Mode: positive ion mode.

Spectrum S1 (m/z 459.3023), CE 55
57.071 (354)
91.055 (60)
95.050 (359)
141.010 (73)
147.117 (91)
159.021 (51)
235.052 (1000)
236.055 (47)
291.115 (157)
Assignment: Best ion formula, uncertain: C28H44O3P+. Confidence 0.58. RT 15.0 min.
Structure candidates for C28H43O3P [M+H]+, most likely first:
16% bis(2,4-ditert-butylphenyl) hydrogen phosphite, CC(C)(C)c1ccc(OP(O)Oc2ccc(C(C)(C)C)cc2C(C)(C)C)c(C(C)(C)C)c1
4% bis(4-tert-butylphenyl) 2-ethylhexyl phosphite, CCCCC(CC)COP(Oc1ccc(C(C)(C)C)cc1)Oc1ccc(C(C)(C)C)cc1
3% bis(3,5-ditert-butylphenyl) hydrogen phosphite, CC(C)(C)c1cc(OP(O)Oc2cc(C(C)(C)C)cc(C(C)(C)C)c2)cc(C(C)(C)C)c1
77% none of these
Assigned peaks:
57.071 C4H9+
91.055 C7H7+
147.117 C11H15+
159.021 C6H8O3P+
235.052 C12H12O3P+

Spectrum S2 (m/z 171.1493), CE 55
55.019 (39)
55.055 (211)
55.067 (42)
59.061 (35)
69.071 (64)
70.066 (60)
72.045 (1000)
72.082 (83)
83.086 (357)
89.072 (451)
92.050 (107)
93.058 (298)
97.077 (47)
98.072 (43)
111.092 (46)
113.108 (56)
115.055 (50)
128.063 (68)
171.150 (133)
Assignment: C9H19N2O+; most likely C9H18N2O as [M+H]+. No structure assigned. Confidence 0.87. RT 15.0 min.
Structure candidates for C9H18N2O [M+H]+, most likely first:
17% 3-Cyclohexyl-1,1-dimethylurea, CN(C)C(=O)NC1CCCCC1
83% none of these
Assigned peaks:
55.055 C4H7+ (loss of C5H12N2O)
69.071 C5H9+ (loss of C4H10N2O)
70.066 C4H8N+ (loss of C5H11NO)
72.045 C3H6NO+ (loss of C6H13N)
72.082 C4H10N+ (loss of C5H9NO)
83.086 C6H11+ (loss of C3H8N2O)
89.072 C3H9N2O+ (loss of C6H10)
92.050 C6H6N+ (loss of C3H13NO)
93.058 C6H7N+•
97.077 C5H9N2+ (loss of C4H10O)
111.092 C6H11N2+ (loss of C3H8O)
113.108 C6H13N2+ (loss of C3H6O)
171.150 precursor

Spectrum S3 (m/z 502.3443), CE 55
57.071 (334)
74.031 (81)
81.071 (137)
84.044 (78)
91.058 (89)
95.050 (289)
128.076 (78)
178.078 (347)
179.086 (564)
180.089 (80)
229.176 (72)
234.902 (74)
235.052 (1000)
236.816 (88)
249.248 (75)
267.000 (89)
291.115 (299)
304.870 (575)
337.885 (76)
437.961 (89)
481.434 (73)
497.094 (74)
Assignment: Small ions: 95.050 C6H7O+, 84.044 C4H6NO+, 81.071 C6H9+. No formula scored well. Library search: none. RT 15.0 min.

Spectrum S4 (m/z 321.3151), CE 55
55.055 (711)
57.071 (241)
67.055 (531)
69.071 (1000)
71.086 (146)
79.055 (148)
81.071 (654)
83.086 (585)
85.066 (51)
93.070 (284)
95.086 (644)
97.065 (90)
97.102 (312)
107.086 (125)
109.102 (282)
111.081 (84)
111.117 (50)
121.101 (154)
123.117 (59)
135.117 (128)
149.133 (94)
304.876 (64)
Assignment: C22H41O+; most likely C22H42O2 as [M+H-H2O]+. No structure assigned. Likely class: Fatty Acyls. Confidence 0.85. RT 15.0 min.
Assigned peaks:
55.055 C4H7+
57.071 C4H9+
67.055 C5H7+
69.071 C5H9+
71.086 C5H11+
79.055 C6H7+
81.071 C6H9+
83.086 C6H11+
85.066 C5H9O+
93.070 C7H9+
95.086 C7H11+
97.065 C6H9O+
97.102 C7H13+
107.086 C8H11+
109.102 C8H13+
111.081 C7H11O+
111.117 C8H15+
121.101 C9H13+
123.117 C9H15+ (loss of C13H26O)
135.117 C10H15+ (loss of C12H26O)
149.133 C11H17+ (loss of C11H24O)

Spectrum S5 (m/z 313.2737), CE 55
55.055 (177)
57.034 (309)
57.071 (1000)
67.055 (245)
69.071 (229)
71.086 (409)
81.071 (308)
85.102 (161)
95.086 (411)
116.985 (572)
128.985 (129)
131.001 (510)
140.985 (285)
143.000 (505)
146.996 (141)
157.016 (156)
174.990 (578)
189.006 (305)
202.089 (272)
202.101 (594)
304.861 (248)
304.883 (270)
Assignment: Best ion formula, uncertain: C19H37O3+. Some main peaks are unassigned, so the spectrum may be mixed. RT 15.0 min.

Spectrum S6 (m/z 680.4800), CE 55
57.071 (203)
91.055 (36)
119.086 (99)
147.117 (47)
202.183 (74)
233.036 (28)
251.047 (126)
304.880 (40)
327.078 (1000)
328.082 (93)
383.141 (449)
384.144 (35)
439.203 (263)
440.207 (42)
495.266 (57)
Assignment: C42H67NO4P+; most likely C42H63O4P as [M+NH4]+. No structure assigned. RT 15.1 min.

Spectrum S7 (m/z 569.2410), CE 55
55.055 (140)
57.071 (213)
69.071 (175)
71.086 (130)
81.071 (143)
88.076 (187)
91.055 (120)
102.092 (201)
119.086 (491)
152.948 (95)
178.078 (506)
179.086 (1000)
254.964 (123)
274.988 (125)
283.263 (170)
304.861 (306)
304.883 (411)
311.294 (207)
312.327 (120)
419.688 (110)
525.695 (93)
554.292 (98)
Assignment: C35H34N2NaO4+; most likely C35H34N2O4 as [M+Na]+. No structure assigned. This ion alone may not settle the call. Confidence 0.81. RT 15.1 min.
Assigned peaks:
55.055 C4H7+
57.071 C4H9+
69.071 C5H9+
71.086 C5H11+
81.071 C6H9+
88.076 C4H10NO+
91.055 C7H7+
102.092 C5H12NO+
119.086 C9H11+
178.078 C14H10+•
179.086 C14H11+

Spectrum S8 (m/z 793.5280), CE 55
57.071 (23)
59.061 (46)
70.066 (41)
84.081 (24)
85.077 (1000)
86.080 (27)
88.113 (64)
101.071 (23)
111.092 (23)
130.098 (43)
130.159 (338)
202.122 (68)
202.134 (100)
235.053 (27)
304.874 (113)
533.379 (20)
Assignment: Small ions: 130.159 C8H20N+, 88.113 C5H14N+, 85.077 C4H9N2+. No formula scored well. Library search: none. RT 15.1 min.

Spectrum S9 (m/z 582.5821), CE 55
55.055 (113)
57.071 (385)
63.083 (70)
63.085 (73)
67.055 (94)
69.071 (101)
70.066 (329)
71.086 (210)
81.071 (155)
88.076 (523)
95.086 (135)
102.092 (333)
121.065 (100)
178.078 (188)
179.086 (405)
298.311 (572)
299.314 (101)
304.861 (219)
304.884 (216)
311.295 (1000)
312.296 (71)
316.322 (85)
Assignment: Ion formula C37H76NO3+; adduct and structure open. RT 15.1 min.

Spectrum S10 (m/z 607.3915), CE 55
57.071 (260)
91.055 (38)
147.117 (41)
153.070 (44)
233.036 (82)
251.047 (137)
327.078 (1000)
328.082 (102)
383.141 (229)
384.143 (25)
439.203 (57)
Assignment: C38H56O4P+; most likely C38H55O4P as [M+H]+. No structure assigned. RT 15.1 min.

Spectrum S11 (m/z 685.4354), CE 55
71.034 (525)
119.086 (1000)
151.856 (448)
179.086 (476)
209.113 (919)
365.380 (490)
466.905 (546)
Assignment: Ion formula C42H63NaO4P+; adduct and structure open. This ion alone may not settle the call. RT 15.1 min.

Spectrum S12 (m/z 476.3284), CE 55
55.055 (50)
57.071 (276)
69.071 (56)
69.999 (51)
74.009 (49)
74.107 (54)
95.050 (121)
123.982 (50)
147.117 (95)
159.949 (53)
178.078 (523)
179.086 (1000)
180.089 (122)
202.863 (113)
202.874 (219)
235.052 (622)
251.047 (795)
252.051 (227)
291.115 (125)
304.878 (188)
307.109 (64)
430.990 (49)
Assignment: Small ions: 147.117 C11H15+, 95.050 C6H7O+, 69.071 C5H9+. No formula scored well. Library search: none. RT 15.1 min.

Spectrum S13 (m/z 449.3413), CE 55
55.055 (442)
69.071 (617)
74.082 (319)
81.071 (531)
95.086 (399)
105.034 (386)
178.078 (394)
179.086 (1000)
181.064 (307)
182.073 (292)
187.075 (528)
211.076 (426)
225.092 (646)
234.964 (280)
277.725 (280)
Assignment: Best ion formula, uncertain: C31H45O2+. Confidence 0.79. RT 15.1 min.
Assigned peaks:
55.055 C4H7+
69.071 C5H9+
81.071 C6H9+
95.086 C7H11+
105.034 C7H5O+
178.078 C14H10+•
179.086 C14H11+
182.073 C13H10O+•
187.075 C12H11O2+
211.076 C14H11O2+
225.092 C15H13O2+

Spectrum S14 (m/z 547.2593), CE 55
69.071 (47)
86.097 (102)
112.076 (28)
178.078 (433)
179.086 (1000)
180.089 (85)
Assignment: Best ion formula, uncertain: C35H35N2O4+. Confidence 0.87. RT 15.1 min.
Assigned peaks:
69.071 C5H9+
86.097 C5H12N+
178.078 C14H10+•
179.086 C14H11+

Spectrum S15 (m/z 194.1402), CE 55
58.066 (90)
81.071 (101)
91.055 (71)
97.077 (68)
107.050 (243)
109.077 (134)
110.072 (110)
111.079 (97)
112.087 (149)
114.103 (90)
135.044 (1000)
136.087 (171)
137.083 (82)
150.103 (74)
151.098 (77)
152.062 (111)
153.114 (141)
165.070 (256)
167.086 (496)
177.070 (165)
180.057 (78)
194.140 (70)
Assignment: Ion formula C9H16N5+; adduct and structure open. This ion alone may not settle the call. Some main peaks are unassigned, so the spectrum may be mixed. The spectrum may be mixed. RT 15.1 min.

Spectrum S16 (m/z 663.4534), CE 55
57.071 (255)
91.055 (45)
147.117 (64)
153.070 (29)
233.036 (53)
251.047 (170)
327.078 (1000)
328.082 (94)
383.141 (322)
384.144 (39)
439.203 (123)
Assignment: C42H64O4P+; most likely C42H63O4P as [M+H]+. No structure assigned. RT 15.1 min.

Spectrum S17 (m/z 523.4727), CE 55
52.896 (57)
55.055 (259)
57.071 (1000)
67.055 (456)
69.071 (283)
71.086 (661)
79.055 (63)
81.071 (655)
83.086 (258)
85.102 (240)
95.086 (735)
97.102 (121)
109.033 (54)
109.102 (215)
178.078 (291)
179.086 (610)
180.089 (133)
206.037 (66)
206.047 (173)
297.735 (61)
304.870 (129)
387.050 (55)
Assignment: C33H63O4+; most likely C33H64O5 as [M+H-H2O]+. No structure assigned. Confidence 0.90. RT 15.1 min.
Assigned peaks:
55.055 C4H7+
57.071 C4H9+
67.055 C5H7+
69.071 C5H9+
71.086 C5H11+
79.055 C6H7+
81.071 C6H9+
83.086 C6H11+
85.102 C6H13+
95.086 C7H11+
97.102 C7H13+
109.102 C8H13+

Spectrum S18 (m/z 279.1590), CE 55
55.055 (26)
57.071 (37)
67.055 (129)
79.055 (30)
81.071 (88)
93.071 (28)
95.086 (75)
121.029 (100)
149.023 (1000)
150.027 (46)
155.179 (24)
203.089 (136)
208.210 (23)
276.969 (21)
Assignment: C16H23O4+; most likely C16H22O4 as [M+H]+. No structure assigned. Confidence 0.97. RT 15.1 min.
Structure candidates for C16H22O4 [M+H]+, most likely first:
30% Dibutyl phthalate, CCCCOC(=O)c1ccccc1C(=O)OCCCC
8% Diisobutyl phthalate, CC(C)COC(=O)c1ccccc1C(=O)OCC(C)C
62% none of these
Assigned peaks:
67.055 C5H7+
81.071 C6H9+ (loss of C10H14O4)
95.086 C7H11+ (loss of C9H12O4)
121.029 C7H5O2+ (loss of C9H18O2)
149.023 C8H5O3+ (loss of C8H18O)

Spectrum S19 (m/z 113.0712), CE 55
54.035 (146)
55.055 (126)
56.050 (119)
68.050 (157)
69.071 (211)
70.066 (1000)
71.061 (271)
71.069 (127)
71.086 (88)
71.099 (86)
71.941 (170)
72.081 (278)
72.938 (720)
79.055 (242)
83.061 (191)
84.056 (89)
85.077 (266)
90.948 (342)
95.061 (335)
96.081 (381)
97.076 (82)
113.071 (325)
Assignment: Best ion formula, uncertain: C5H9N2O+. Confidence 0.80. RT 15.1 min.
Assigned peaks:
54.035 C3H4N+ (loss of C2H5NO)
55.055 C4H7+ (loss of CH2N2O)
56.050 C3H6N+ (loss of C2H3NO)
68.050 C4H6N+ (loss of CH3NO)
70.066 C4H8N+ (loss of HNCO)
71.061 C3H7N2+ (loss of C2H2O)
83.061 C4H7N2+ (loss of CH2O)
85.077 C4H9N2+ (loss of CO)
95.061 C5H7N2+ (loss of H2O)
113.071 precursor

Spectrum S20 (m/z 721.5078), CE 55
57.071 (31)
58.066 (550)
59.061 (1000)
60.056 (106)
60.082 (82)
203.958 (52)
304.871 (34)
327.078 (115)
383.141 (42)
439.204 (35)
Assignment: Best ion formula, uncertain: C44H70N2O4P+. This ion alone may not settle the call. Confidence 0.70. RT 15.1 min.
Assigned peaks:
58.066 C3H8N+
59.061 C2H7N2+
60.082 C3H10N+

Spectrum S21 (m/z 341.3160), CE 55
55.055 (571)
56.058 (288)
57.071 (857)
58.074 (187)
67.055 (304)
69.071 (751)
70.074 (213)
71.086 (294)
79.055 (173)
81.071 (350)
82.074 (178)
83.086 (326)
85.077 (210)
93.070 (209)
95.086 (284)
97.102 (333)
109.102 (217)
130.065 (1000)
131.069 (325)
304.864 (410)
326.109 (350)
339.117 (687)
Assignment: Small ions: 130.065 C9H8N+, 109.102 C8H13+, 97.102 C7H13+, 95.086 C7H11+, 93.070 C7H9+, 85.077 C4H9N2+, 83.086 C6H11+, 81.071 C6H9+, 79.055 C6H7+, 71.086 C5H11+, 69.071 C5H9+. Often a marker: 130.065 (indole methylene); isomers are possible. No formula scored well. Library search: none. RT 15.1 min.

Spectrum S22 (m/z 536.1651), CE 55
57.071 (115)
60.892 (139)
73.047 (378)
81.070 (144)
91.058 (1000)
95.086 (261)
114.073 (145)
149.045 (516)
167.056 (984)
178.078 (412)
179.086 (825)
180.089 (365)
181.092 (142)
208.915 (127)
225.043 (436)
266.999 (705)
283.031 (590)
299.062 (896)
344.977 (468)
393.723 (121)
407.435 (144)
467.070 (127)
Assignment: Likely siloxane background ion. Confidence 0.95. RT 15.1 min.

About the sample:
Source: Bacteroides thetaiotaomicron
Mass spectrometer: Thermo Q-Exactive HF
Preparation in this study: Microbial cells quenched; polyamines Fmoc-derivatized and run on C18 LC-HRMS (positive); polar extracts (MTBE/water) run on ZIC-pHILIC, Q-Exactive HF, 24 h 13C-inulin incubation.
Method: Fmoc-derivatization-LC-HRMS
Strain: ATCC 29148
Treatment: 13C-labelled inulin tracer
Time: 24 h
Material: microbial cells
Study: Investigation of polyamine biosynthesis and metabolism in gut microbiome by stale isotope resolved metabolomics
